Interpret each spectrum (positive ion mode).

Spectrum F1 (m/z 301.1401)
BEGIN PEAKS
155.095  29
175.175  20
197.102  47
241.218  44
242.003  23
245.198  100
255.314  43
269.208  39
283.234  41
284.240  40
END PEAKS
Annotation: Ion formula C16H22NaO4+; adduct and structure open. Another ion of the same compound would help confirm this. RT = 24.7 min

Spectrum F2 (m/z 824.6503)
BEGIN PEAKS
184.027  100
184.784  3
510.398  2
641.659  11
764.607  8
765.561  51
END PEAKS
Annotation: Best ion formula, uncertain: C48H91NO7P+. RT = 22.7 min

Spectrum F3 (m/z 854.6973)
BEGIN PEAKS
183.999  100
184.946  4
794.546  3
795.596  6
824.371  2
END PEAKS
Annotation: Best ion formula, uncertain: C50H97NO7P+. This scan alone may not settle the call. RT = 24.1 min

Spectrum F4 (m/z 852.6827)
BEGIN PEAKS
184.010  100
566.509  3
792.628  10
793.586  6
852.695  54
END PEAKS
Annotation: Ion formula C50H95NO7P+; adduct and structure open. This scan alone may not settle the call. Much of the strong signal is not assigned to this ion. RT = 23.9 min

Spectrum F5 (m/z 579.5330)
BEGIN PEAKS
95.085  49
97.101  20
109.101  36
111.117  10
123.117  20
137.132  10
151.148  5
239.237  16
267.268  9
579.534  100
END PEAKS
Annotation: Best ion formula, uncertain: C37H71O4+. RT = 24.1 min.
Annotated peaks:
- 95.085 C7H11+
- 97.101 C7H13+
- 109.101 C8H13+
- 111.117 C8H15+
- 123.117 C9H15+
- 137.132 C10H17+
- 151.148 C11H19+
- 239.237 C16H31O+
- 267.268 C18H35O+
- 579.534 C37H71O4+ (precursor)

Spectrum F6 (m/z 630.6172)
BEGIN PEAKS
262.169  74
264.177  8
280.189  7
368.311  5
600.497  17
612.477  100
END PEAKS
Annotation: Ion formula C42H80NO2+; adduct and structure open. This scan alone may not settle the call. Much of the strong signal is not assigned to this ion. RT = 24.6 min

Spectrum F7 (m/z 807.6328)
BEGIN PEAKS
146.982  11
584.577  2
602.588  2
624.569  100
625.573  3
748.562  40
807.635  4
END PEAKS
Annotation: Tentatively the lipid SM 40:2;O2 (C45H89N2O6P, [M+Na]+). RT = 22.2 min.
Annotated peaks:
- 146.982 C2H5NaO4P+
- 748.562 C42H80NNaO6P+ (loss of C3H9N)
- 807.635 C45H89N2NaO6P+ (precursor)

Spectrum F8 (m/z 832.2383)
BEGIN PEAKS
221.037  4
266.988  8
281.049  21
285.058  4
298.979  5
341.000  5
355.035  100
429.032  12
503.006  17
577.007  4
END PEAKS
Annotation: Likely siloxane background ion. This scan alone may not settle the call. RT = 23.5 min

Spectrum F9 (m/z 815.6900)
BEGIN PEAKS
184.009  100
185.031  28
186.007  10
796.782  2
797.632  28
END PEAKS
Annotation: Best ion formula, uncertain: C47H94N2O6P+. What was isolated is the M+2 isotope of that ion. RT = 23.1 min

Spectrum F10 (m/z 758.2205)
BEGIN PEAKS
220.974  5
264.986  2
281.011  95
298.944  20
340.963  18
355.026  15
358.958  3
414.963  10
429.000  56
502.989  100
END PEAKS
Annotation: Likely siloxane background ion. This scan alone may not settle the call. RT = 22.6 min

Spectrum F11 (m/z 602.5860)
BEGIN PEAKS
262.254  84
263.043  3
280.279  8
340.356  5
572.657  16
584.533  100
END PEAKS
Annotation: Ion formula C40H76NO2+; adduct and structure open. This scan alone may not settle the call. Much of the strong signal is not assigned to this ion. RT = 23.7 min

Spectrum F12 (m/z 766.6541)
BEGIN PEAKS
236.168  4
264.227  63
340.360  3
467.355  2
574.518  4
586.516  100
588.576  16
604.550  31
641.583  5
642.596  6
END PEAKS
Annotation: Ion C46H88NO7+, likely [M+H-H2O]+ of C46H89NO8; structure open. This scan alone may not settle the call. RT = 23.7 min.
Annotated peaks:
- 574.518 C37H68NO3+
- 604.550 C35H74NO6+
- 641.583 C43H77O3+

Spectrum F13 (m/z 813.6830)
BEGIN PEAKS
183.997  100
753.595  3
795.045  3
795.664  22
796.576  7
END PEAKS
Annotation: Best ion formula, uncertain: C47H94N2O6P+. This scan alone may not settle the call. Much of the strong signal is not assigned to this ion. RT = 23.9 min

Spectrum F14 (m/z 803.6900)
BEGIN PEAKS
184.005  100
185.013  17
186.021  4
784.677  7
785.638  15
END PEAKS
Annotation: Best ion formula, uncertain: C46H94N2O6P+. What was isolated is the M+2 isotope of that ion. RT = 23.9 min

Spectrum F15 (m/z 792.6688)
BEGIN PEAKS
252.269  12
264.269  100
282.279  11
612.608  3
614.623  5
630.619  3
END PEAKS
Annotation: Probably HexCer 42:2;O2, C48H91NO8, as [M+H-H2O]+. RT = 23.5 min.
Annotated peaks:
- 252.269 C17H34N+
- 264.269 C18H34N+
- 282.279 C18H36NO+
- 614.623 C42H80NO+

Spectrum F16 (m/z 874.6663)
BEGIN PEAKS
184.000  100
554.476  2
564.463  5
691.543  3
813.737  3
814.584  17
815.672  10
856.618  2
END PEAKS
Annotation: Ion C52H93NO7P+, likely [M+H]+ of C52H92NO7P; structure open. This scan alone may not settle the call. RT = 22.6 min.
Annotated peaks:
- 184.000 C3H7NO6P+
- 814.584 C49H83O7P+•

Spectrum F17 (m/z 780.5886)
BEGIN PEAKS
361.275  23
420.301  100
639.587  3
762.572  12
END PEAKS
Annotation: Best ion formula, uncertain: C45H83NO7P+. RT = 23.0 min.
Annotated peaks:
- 361.275 C26H35N+•

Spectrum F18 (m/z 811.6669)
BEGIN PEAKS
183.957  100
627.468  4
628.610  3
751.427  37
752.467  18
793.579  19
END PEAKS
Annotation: Best ion formula, uncertain: C47H92N2O6P+. This scan alone may not settle the call. RT = 22.6 min

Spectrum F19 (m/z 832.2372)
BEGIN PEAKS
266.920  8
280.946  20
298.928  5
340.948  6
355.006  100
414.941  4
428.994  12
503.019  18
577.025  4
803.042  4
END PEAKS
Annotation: Likely siloxane background ion. This scan alone may not settle the call. RT = 23.4 min

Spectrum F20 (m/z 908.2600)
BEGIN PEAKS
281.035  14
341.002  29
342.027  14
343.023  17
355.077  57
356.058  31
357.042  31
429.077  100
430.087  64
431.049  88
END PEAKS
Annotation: Likely siloxane background ion. This scan alone may not settle the call. RT = 24.0 min

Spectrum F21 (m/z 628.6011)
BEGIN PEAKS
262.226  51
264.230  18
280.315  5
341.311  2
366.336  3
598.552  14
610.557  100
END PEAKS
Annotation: Ion formula C42H78NO2+; adduct and structure open. This scan alone may not settle the call. Much of the strong signal is not assigned to this ion. RT = 23.6 min

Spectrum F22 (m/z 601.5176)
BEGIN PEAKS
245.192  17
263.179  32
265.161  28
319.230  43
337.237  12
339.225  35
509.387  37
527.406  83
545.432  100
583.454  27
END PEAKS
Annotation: Best ion formula, uncertain: C39H69O4+. This scan alone may not settle the call. Much of the strong signal is not assigned to this ion. RT = 22.4 min

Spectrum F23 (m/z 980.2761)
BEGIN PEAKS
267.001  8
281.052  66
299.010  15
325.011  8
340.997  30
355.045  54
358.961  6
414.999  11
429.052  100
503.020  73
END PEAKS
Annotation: Likely siloxane background ion. This scan alone may not settle the call. RT = 24.5 min

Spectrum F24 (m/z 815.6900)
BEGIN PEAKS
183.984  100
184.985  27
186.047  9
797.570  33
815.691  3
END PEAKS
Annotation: Best ion formula, uncertain: C47H94N2O6P+. What was isolated is the M+2 isotope of that ion. RT = 23.4 min

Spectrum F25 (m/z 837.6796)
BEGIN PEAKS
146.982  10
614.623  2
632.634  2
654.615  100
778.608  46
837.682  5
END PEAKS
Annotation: Probably SM 42:1;O2, C47H95N2O6P, as [M+Na]+. RT = 24.3 min.
Annotated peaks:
- 146.982 C2H5NaO4P+
- 778.608 C44H86NNaO6P+ (loss of C3H9N)
- 837.682 C47H95N2NaO6P+ (precursor)

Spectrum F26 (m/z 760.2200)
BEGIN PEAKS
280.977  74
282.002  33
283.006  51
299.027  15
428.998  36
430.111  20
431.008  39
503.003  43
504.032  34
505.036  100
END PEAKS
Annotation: Likely siloxane background ion. This scan alone may not settle the call. RT = 22.7 min

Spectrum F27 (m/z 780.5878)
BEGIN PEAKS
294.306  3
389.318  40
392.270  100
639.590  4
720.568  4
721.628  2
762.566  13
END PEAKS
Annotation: Best ion formula, uncertain: C45H83NO7P+. RT = 22.7 min

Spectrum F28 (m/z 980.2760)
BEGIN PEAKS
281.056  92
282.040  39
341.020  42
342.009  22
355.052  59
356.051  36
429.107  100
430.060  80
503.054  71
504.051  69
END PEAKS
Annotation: Likely siloxane background ion. This scan alone may not settle the call. RT = 24.5 min

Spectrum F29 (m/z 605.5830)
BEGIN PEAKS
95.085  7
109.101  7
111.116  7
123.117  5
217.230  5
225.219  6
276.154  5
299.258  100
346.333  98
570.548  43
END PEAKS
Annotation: Likely inorganic or metal-containing ion. This scan alone may not settle the call. RT = 22.6 min

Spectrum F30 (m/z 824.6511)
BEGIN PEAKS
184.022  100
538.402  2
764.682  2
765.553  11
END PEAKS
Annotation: Best ion formula, uncertain: C48H91NO7P+. Much of the strong signal is not assigned to this ion. RT = 23.1 min

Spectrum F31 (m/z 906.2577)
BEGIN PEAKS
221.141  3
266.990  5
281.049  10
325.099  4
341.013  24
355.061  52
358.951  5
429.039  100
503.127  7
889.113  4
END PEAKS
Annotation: Likely siloxane background ion. This scan alone may not settle the call. RT = 24.0 min

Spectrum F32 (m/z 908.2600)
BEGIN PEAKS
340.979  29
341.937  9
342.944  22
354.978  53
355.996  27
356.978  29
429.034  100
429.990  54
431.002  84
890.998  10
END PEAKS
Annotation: Likely siloxane background ion. This scan alone may not settle the call. RT = 24.2 min

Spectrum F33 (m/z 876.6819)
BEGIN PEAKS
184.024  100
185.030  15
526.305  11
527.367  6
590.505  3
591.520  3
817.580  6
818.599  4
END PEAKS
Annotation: Best ion formula, uncertain: C52H95NO7P+. This scan alone may not settle the call. RT = 23.7 min

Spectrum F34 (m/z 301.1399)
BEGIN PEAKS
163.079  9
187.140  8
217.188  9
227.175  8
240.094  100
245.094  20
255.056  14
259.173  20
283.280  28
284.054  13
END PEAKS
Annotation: Ion formula C16H22NaO4+; adduct and structure open. Another ion of the same compound would help confirm this. RT = 24.5 min

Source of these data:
Organism or sample type: Homo sapiens
Instrument: LTQ Velos ETD
This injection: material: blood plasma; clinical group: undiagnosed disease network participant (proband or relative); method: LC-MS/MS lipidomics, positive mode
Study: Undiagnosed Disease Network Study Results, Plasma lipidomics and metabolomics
